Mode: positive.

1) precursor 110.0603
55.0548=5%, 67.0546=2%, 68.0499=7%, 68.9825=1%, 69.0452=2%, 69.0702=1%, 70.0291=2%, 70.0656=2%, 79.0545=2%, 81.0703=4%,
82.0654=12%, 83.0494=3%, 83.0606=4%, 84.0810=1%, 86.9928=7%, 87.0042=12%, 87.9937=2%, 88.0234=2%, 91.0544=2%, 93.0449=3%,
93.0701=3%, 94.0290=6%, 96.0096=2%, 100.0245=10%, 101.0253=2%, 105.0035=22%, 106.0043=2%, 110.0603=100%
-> Best ion formula, uncertain: C6H8NO+. This spectrum alone may not be enough to confirm it. Retention 2.0 min.

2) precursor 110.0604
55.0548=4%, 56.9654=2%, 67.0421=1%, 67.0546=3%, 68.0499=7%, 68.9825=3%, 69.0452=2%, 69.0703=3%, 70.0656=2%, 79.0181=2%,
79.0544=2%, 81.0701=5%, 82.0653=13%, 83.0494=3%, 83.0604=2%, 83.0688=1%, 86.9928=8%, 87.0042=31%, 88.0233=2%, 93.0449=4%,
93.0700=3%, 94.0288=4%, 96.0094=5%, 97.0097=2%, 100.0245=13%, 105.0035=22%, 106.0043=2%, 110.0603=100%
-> Ion formula C6H8NO+; adduct and structure open. Possibly formed in the source. Retention 2.4 min.

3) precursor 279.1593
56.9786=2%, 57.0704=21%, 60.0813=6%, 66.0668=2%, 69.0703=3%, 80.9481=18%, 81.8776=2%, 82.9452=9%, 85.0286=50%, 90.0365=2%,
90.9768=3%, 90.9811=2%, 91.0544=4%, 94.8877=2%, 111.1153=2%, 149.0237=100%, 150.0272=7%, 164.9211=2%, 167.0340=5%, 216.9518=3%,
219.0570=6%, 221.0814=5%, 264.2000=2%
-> Likely formula C16H22O4 ([M+H]+, ion C16H23O4+). Likely class: Benzene and substituted derivatives. (p = 0.84). Retention 2.3 min.
Structure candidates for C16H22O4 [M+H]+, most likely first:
Diisobutyl phthalate, CC(C)COC(=O)c1ccccc1C(=O)OCC(C)C: 0.15
Octyl hydrogen phthalate, CCCCCCCCOC(=O)c1ccccc1C(=O)O: 0.04
Dibutyl phthalate, CCCCOC(=O)c1ccccc1C(=O)OCCCC: 0.04
not listed: 0.77
Annotated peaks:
57.0704 = C4H9+
85.0286 = C4H5O2+
91.0544 = C7H7+
149.0237 = C8H5O3+
167.0340 = C8H7O4+
221.0814 = C12H13O4+ (C4H10 lost)

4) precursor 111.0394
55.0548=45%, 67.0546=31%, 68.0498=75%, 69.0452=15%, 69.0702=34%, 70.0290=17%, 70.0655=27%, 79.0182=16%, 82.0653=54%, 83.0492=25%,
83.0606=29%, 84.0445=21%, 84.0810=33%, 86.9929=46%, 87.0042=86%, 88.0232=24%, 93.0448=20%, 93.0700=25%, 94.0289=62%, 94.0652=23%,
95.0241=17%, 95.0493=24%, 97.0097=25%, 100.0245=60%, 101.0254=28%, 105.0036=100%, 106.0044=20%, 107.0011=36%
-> Not annotated. Retention 2.2 min.

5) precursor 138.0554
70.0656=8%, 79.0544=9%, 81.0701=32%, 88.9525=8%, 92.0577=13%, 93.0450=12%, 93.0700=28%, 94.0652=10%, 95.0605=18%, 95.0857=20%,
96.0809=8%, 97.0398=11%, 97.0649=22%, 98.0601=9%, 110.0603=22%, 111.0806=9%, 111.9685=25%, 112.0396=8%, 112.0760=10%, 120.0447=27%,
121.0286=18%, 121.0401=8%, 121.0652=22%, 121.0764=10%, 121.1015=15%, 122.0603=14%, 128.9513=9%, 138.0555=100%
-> Best ion formula, uncertain: C7H8NO2+. Retention 1.7 min.

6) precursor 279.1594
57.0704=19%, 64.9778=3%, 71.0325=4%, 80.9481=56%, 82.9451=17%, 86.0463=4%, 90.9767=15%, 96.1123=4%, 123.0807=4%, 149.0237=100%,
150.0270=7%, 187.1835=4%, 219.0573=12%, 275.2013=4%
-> Best ion formula, uncertain: C16H23O4+. This spectrum alone may not be enough to confirm it. (p = 0.61). Retention 3.5 min.
Structure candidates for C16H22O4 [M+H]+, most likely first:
Dibutyl phthalate, CCCCOC(=O)c1ccccc1C(=O)OCCCC: 0.30
Diisobutyl phthalate, CC(C)COC(=O)c1ccccc1C(=O)OCC(C)C: 0.04
not listed: 0.66
Annotated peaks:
57.0704 = C4H9+
149.0237 = C8H5O3+

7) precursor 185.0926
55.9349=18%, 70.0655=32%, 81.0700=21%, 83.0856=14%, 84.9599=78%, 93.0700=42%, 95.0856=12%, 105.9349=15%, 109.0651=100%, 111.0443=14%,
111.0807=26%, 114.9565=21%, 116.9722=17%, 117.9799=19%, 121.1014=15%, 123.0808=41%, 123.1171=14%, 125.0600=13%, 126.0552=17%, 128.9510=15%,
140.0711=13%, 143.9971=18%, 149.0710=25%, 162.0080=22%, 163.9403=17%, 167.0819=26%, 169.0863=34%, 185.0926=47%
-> Likely formula C8H12N2O3 ([M+H]+, ion C8H13N2O3+). Retention 1.8 min.

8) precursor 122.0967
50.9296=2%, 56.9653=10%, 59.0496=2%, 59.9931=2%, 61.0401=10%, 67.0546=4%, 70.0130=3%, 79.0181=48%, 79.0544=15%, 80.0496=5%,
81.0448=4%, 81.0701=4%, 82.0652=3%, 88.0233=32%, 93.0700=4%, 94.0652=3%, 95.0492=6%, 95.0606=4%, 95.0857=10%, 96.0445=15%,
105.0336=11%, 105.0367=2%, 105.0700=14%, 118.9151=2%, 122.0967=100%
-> Best ion formula, uncertain: C8H12N+. This spectrum alone may not be enough to confirm it. Retention 1.6 min.

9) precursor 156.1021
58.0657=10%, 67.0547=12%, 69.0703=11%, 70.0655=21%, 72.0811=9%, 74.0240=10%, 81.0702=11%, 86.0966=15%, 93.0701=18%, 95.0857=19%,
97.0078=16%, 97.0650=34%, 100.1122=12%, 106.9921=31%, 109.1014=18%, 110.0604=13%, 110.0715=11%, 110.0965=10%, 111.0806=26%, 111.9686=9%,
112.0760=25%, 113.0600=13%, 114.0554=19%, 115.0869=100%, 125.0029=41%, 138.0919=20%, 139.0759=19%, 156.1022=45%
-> Ion formula C8H14NO2+; adduct and structure open. (p = 0.98). Retention 1.9 min.
Annotated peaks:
58.0657 = C3H8N+ (C5H6O2 lost)
67.0547 = C5H7+ (C3H7NO2 lost)
69.0703 = C5H9+ (C3H5NO2 lost)
70.0655 = C4H8N+ (C4H6O2 lost)
72.0811 = C4H10N+ (C4H4O2 lost)
74.0240 = C2H4NO2+ (C6H10 lost)
81.0702 = C6H9+ (C2H5NO2 lost)
86.0966 = C5H12N+ (C3H2O2 lost)
93.0701 = C7H9+ (CH5NO2 lost)
95.0857 = C7H11+ (CH3NO2 lost)
97.0650 = C6H9O+ (C2H5NO lost)
100.1122 = C6H14N+ (C2O2 lost)
110.0604 = C6H8NO+ (C2H6O lost)
110.0965 = C7H12N+ (CH2O2 lost)
111.0806 = C7H11O+ (CH3NO lost)
112.0760 = C6H10NO+ (C2H4O lost)
113.0600 = C6H9O2+ (C2H5N lost)
114.0554 = C5H8NO2+ (C3H6 lost)
138.0919 = C8H12NO+ (H2O lost)
139.0759 = C8H11O2+ (NH3 lost)
156.1022 = C8H14NO2+ precursor

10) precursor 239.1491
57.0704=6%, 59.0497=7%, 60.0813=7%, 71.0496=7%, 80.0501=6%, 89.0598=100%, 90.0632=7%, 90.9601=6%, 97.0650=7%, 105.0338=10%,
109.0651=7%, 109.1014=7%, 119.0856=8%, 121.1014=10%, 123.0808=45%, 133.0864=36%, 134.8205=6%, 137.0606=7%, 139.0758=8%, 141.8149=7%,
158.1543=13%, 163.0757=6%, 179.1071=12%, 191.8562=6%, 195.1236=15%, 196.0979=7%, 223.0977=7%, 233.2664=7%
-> [M+H]+ of C10H22O6; a weak lead is pentaethylene glycol, OCCOCCOCCOCCOCCO or something close to it. (p = 0.58). Retention 1.7 min.
Structure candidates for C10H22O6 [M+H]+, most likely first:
pentaethylene glycol, OCCOCCOCCOCCOCCO: 0.43
not listed: 0.57
Annotated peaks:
57.0704 = C4H9+
59.0497 = C3H7O+
71.0496 = C4H7O+
89.0598 = C4H9O2+
97.0650 = C6H9O+
105.0338 = C7H5O+
109.0651 = C7H9O+
109.1014 = C8H13+
119.0856 = C9H11+
121.1014 = C9H13+
123.0808 = C8H11O+
133.0864 = C6H13O3+
137.0606 = C8H9O2+
139.0758 = C8H11O2+
195.1236 = C8H19O5+ (C2H4O lost)

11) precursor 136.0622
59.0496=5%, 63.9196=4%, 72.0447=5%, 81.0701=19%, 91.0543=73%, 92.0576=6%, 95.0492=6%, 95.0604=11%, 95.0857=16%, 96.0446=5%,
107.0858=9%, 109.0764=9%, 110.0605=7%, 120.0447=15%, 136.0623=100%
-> Best ion formula, uncertain: C5H6N5+. This spectrum alone may not be enough to confirm it. Retention 3.4 min.

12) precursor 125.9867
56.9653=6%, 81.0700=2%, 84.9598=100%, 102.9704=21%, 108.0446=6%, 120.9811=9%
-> Reads as calcium adduct ion (CaC3H4NO2+). (p = 0.65). Retention 2.7 min.

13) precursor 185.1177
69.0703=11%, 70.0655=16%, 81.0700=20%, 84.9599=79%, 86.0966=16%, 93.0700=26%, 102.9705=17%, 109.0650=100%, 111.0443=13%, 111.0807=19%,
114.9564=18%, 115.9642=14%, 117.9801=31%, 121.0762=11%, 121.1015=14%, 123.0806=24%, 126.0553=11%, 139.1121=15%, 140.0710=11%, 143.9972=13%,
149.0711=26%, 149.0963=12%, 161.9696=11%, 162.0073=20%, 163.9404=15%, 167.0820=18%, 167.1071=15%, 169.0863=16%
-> Precursor loses H2O to 167.1071, 2 H2O to 149.0963, CH2O2 to 139.1121, CH2O2 + H2O to 121.1015. Fragments with one fitting formula: 140.0710 C7H10NO2+, 139.1121 C9H15O+, 126.0553 C6H8NO2+, 123.0806 C8H11O+, 121.1015 C9H13+, 111.0807 C7H11O+, 111.0443 C6H7O2+, 109.0650 C7H9O+, 93.0700 C7H9+, 81.0700 C6H9+, 69.0703 C5H9+. Retention 2.1 min.

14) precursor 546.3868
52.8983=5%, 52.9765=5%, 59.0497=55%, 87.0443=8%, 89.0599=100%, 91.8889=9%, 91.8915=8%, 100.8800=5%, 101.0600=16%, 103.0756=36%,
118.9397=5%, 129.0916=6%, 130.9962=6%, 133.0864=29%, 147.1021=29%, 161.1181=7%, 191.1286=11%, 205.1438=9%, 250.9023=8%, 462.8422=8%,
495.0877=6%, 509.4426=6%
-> Best ion formula, uncertain: C25H56NO11+. Likely class: Organooxygen compounds. (p = 0.61). Retention 3.3 min.
Structure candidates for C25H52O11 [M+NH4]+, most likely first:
CCCCOCCOCCOCCOCCOCCOCCOCCOCCOCCOCCOC: 0.24
not listed: 0.76
Annotated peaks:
59.0497 = C3H7O+
87.0443 = C4H7O2+
89.0599 = C4H9O2+
101.0600 = C5H9O2+
103.0756 = C5H11O2+
129.0916 = C7H13O2+
133.0864 = C6H13O3+
147.1021 = C7H15O3+
161.1181 = C8H17O3+
191.1286 = C9H19O4+
205.1438 = C10H21O4+

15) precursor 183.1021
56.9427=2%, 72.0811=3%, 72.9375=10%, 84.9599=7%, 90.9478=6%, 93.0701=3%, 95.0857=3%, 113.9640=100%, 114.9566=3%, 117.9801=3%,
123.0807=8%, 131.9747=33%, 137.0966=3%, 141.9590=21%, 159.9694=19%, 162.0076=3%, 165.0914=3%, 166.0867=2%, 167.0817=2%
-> Reads as inorganic or metal-containing ion. (p = 0.80). Retention 1.9 min.

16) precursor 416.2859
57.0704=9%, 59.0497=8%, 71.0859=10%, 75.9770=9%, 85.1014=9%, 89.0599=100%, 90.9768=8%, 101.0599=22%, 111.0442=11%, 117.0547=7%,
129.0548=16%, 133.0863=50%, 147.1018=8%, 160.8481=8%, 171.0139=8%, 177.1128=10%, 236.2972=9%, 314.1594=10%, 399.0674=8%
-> Best ion formula, uncertain: C18H42NO9+. (p = 0.53). Retention 2.7 min.
Structure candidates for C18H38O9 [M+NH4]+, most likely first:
OCCOCCOCCOCCCCOCCOCCOCCOCCO: 0.14
OCCOCCOCCOCCCOCCCOCCOCCOCCO: 0.04
not listed: 0.82
Annotated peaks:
57.0704 = C4H9+
59.0497 = C3H7O+
71.0859 = C5H11+
85.1014 = C6H13+
89.0599 = C4H9O2+
101.0599 = C5H9O2+
111.0442 = C6H7O2+
117.0547 = C5H9O3+
129.0548 = C6H9O3+
133.0863 = C6H13O3+
147.1018 = C7H15O3+
171.0139 = C3H7O8+
177.1128 = C8H17O4+

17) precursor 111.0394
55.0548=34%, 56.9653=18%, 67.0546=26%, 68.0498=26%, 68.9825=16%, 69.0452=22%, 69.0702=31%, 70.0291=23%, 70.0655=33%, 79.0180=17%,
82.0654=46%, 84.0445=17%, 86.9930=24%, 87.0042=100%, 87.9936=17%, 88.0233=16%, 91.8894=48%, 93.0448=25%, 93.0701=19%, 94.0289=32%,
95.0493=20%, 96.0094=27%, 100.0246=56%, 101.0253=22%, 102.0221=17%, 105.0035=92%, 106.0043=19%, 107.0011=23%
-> Not annotated. Retention 2.9 min.

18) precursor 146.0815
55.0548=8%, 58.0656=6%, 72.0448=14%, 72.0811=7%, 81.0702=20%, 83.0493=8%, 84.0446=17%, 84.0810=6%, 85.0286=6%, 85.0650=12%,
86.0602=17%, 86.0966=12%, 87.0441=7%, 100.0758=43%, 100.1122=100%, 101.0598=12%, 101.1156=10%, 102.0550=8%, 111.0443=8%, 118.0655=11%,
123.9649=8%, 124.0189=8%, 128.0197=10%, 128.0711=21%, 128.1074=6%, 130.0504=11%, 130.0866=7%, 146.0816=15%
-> Likely formula C6H11NO3 ([M+H]+, ion C6H12NO3+). (p = 0.95). Retention 1.8 min.
Annotated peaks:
55.0548 = C4H7+ (C2H5NO3 lost)
58.0656 = C3H8N+ (C3H4O3 lost)
72.0448 = C3H6NO+ (C3H6O2 lost)
72.0811 = C4H10N+ (C2H2O3 lost)
83.0493 = C5H7O+ (CH5NO2 lost)
84.0446 = C4H6NO+ (C2H6O2 lost)
84.0810 = C5H10N+ (CH2O3 lost)
85.0286 = C4H5O2+ (C2H7NO lost)
85.0650 = C5H9O+ (CH3NO2 lost)
86.0602 = C4H8NO+ (C2H4O2 lost)
87.0441 = C4H7O2+ (C2H5NO lost)
100.0758 = C5H10NO+ (CH2O2 lost)
101.0598 = C5H9O2+ (CH3NO lost)
102.0550 = C4H8NO2+ (C2H4O lost)
111.0443 = C6H7O2+ (H2O + NH3 lost)
128.0711 = C6H10NO2+ (H2O lost)
130.0504 = C5H8NO3+ (CH4 lost)
146.0816 = C6H12NO3+ precursor

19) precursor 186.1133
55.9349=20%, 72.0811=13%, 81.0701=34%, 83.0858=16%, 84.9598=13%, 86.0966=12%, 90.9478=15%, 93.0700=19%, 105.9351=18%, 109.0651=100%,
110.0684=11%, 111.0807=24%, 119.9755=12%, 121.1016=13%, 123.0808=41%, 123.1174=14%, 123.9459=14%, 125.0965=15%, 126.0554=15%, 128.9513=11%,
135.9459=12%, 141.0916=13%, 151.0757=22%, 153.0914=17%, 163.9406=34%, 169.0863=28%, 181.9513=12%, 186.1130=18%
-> Best ion formula, uncertain: C9H16NO3+. (p = 0.81). Retention 2.0 min.
Annotated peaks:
81.0701 = C6H9+
83.0858 = C6H11+
93.0700 = C7H9+ (C2H7NO3 lost)
109.0651 = C7H9O+ (C2H7NO2 lost)
111.0807 = C7H11O+ (C2H5NO2 lost)
123.0808 = C8H11O+ (CH5NO2 lost)
125.0965 = C8H13O+ (CH3NO2 lost)
141.0916 = C8H13O2+ (CH3NO lost)
151.0757 = C9H11O2+ (H2O + NH3 lost)
169.0863 = C9H13O3+ (NH3 lost)
186.1130 = C9H16NO3+ precursor

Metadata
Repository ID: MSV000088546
